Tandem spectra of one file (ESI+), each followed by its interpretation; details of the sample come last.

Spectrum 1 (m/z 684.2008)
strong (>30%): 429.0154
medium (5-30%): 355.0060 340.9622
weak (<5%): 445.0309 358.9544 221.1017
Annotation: Likely siloxane background ion. This scan alone may not settle the call. (p = 0.93). Retention time: 21.7 min.

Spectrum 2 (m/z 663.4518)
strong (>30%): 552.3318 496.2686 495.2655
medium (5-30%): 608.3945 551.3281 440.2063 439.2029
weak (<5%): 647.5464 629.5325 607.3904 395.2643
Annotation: [M+H]+ of C42H63O4P, probably Tris(2,4-di-tert-butylphenyl)phosphate, CC(C)(C)c1ccc(OP(=O)(Oc2ccc(C(C)(C)C)cc2C(C)(C)C)Oc2ccc(C(C)(C)C)cc2C(C)(C)C)c(C(C)(C)C)c1. Retention time: 21.7 min.

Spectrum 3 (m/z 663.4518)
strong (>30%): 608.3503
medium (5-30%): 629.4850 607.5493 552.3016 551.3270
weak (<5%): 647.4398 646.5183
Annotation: Ion formula C42H64O4P+; adduct and structure open. This scan alone may not settle the call. Much of the strong signal is not assigned to this ion. Retention time: 21.7 min.

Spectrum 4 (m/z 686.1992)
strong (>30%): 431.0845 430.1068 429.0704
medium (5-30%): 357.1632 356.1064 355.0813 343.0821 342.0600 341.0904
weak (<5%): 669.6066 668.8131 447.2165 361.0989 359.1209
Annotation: Likely siloxane background ion. This scan alone may not settle the call. (p = 0.93). Retention time: 21.8 min.

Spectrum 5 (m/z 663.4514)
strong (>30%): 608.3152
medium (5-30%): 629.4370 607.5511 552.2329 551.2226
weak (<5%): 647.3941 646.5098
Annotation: Ion formula C42H64O4P+; adduct and structure open. This scan alone may not settle the call. Much of the strong signal is not assigned to this ion. Retention time: 21.9 min.

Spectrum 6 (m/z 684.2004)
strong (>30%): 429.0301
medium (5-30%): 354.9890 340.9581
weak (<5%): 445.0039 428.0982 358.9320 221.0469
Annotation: Likely siloxane background ion. This scan alone may not settle the call. (p = 0.93). Retention time: 22.0 min.

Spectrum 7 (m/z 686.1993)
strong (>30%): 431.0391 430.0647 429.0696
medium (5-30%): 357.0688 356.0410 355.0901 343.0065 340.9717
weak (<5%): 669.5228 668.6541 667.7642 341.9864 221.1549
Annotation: Likely siloxane background ion. This scan alone may not settle the call. (p = 0.93). Retention time: 22.0 min.

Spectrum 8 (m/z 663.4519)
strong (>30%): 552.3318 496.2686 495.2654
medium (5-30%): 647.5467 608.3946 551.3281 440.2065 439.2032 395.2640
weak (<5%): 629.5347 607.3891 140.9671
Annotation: [M+H]+ of C42H63O4P, probably Tris(2,4-di-tert-butylphenyl)phosphate, CC(C)(C)c1ccc(OP(=O)(Oc2ccc(C(C)(C)C)cc2C(C)(C)C)Oc2ccc(C(C)(C)C)cc2C(C)(C)C)c(C(C)(C)C)c1. Retention time: 22.0 min.

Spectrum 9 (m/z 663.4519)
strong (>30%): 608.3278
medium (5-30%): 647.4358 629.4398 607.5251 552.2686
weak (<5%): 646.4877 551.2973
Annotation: Ion formula C42H64O4P+; adduct and structure open. This scan alone may not settle the call. Much of the strong signal is not assigned to this ion. Retention time: 22.0 min.

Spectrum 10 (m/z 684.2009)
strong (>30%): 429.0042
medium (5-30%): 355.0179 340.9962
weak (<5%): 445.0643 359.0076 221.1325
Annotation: Likely siloxane background ion. This scan alone may not settle the call. (p = 0.93). Retention time: 22.2 min.

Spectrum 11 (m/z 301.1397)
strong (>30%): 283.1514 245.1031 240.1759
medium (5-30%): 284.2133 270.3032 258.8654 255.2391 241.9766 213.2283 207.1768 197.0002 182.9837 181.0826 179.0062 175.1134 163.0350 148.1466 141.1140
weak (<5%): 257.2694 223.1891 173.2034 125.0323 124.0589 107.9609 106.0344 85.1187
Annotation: Ion formula C16H22NaO4+; adduct and structure open. Another ion of the same compound would help confirm this. Retention time: 22.3 min.

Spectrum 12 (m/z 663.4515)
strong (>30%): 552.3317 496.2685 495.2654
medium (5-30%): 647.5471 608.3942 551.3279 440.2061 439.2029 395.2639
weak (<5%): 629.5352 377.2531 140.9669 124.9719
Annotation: [M+H]+ of C42H63O4P, probably Tris(2,4-di-tert-butylphenyl)phosphate, CC(C)(C)c1ccc(OP(=O)(Oc2ccc(C(C)(C)C)cc2C(C)(C)C)Oc2ccc(C(C)(C)C)cc2C(C)(C)C)c(C(C)(C)C)c1. Retention time: 22.4 min.

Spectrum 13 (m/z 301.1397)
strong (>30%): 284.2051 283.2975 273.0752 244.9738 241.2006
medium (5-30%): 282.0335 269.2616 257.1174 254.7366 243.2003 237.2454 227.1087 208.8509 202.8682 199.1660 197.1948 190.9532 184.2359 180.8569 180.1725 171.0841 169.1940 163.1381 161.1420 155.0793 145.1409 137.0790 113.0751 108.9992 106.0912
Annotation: Ion formula C16H22NaO4+; adduct and structure open. Another ion of the same compound would help confirm this. Retention time: 22.4 min.

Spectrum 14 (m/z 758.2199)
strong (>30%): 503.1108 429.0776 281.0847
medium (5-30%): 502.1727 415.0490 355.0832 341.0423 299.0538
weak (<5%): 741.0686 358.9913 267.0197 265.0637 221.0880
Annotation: Likely siloxane background ion. This scan alone may not settle the call. (p = 0.93). Retention time: 22.6 min.

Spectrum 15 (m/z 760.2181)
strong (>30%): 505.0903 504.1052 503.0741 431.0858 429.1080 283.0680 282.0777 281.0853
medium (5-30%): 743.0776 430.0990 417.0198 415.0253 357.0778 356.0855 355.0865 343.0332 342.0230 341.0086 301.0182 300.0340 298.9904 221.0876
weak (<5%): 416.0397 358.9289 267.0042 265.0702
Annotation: Likely siloxane background ion. This scan alone may not settle the call. (p = 0.93). Retention time: 22.6 min.

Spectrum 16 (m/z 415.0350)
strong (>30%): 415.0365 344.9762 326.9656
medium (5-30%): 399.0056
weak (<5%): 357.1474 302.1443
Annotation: Likely inorganic or metal-containing ion. (p = 0.80). Retention time: 22.7 min.

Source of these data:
Mass spectrometer: LTQ Velos ETD
Run type: blank
Method: LC-MS/MS lipidomics positive mode
Project: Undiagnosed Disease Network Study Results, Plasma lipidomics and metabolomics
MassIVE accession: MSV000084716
